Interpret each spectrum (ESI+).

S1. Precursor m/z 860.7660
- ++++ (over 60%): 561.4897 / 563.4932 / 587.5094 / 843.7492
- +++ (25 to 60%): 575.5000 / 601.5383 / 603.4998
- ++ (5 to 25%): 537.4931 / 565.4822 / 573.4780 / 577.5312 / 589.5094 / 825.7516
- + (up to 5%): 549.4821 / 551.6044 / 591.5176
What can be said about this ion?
The ion is C54H102NO6+. This scan alone may not settle the call. Elutes at 27.4 min.

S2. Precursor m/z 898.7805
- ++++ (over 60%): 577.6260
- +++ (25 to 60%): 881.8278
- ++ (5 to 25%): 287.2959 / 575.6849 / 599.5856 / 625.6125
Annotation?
Likely formula C57H100O6 ([M+NH4]+, ion C57H104NO6+). Elutes at 27.5 min.
Peak assignments: m/z 577.6260 C40H81O+ | m/z 625.6125 C40H81O4+

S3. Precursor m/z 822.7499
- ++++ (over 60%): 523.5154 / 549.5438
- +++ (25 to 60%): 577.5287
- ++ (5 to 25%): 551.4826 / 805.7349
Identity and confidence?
Tentative composition C51H100NO6+. This scan alone may not settle the call. Elutes at 27.5 min.

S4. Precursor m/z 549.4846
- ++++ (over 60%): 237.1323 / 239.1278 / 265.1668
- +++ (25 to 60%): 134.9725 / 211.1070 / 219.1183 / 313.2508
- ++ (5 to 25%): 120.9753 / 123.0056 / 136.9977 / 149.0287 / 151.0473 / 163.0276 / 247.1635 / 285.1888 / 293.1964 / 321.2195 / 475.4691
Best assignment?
The ion is C35H65O4+. This scan alone may not settle the call. Elutes at 27.5 min.

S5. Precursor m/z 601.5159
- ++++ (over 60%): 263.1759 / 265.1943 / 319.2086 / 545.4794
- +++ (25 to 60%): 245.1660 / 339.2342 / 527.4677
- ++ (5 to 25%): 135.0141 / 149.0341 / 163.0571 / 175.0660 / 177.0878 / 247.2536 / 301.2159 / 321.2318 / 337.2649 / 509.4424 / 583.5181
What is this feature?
Tentative composition C39H69O4+. This scan alone may not settle the call. Elutes at 27.6 min.

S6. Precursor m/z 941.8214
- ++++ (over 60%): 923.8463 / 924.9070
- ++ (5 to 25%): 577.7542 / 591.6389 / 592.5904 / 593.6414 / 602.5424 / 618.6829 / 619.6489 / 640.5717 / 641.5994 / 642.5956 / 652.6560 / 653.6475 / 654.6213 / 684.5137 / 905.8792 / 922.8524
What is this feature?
Tentative composition C59H109N2O6+. This ion alone may not settle the call. Elutes at 27.6 min.

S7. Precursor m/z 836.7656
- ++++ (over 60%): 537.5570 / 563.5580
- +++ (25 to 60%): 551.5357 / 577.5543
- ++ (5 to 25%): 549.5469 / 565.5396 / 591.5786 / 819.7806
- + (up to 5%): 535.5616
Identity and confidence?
Tentative composition C52H102NO6+. This scan alone may not settle the call. Elutes at 27.7 min.

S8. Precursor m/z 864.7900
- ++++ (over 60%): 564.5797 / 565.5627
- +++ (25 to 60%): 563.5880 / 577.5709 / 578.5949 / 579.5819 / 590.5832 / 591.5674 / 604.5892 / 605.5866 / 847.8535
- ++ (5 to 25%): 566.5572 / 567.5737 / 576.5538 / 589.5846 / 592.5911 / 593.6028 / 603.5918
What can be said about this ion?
Tentative composition C54H104NO6+. What was isolated is the M+2 isotope of that ion. Elutes at 27.8 min.

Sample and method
Mass spectrometer: LTQ Velos ETD
Study design: Plasma lipidomics (LC-MS/MS) and metabolomics of patients with undiagnosed diseases and their family members, compared with a reference population of healthy individuals. Runs include blanks and NIST plasma and pooled QC samples across batches.
Run type: pooled QC
Method: LC-MS/MS lipidomics, positive mode
Title: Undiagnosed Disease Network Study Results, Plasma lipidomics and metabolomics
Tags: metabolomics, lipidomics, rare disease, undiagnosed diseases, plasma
